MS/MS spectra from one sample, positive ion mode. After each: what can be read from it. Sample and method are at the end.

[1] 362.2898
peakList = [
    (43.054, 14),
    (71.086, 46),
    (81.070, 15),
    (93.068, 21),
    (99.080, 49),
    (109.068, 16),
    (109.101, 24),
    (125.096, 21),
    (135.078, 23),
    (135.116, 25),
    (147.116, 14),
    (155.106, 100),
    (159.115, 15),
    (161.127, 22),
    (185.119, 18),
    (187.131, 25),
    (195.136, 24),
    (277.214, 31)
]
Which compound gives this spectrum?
Fragment formulas: 277.214 C18H29O2+, 155.106 C9H15O2+, 99.080 C6H11O+, 71.086 C5H11+. Best ion formula, uncertain: C19H40NO5+.

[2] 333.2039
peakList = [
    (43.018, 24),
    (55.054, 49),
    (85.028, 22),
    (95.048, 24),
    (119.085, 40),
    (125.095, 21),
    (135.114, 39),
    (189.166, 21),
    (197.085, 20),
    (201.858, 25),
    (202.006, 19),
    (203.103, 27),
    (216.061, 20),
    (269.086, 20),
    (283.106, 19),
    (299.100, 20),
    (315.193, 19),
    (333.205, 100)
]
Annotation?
Mass differences fit H2O to 315.193. Fragments with one fitting formula: 55.054 C4H7+, 43.018 C2H3O+. Formula: undetermined. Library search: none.

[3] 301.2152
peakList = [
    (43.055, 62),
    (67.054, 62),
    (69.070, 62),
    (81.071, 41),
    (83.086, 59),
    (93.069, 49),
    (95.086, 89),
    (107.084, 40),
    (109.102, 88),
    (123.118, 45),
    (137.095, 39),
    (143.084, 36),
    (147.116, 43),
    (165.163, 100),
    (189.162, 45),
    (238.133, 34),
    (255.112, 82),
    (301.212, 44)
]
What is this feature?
Ranked ion formulas (unconfirmed): C20H29O2+ 0.88. Under C20H29O2+: fragment formulas: 165.163 C12H21+, 109.102 C8H13+, 95.086 C7H11+. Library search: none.

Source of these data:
Organism: Homo sapiens
MS platform: 6545 Q-TOF LC/MS
Study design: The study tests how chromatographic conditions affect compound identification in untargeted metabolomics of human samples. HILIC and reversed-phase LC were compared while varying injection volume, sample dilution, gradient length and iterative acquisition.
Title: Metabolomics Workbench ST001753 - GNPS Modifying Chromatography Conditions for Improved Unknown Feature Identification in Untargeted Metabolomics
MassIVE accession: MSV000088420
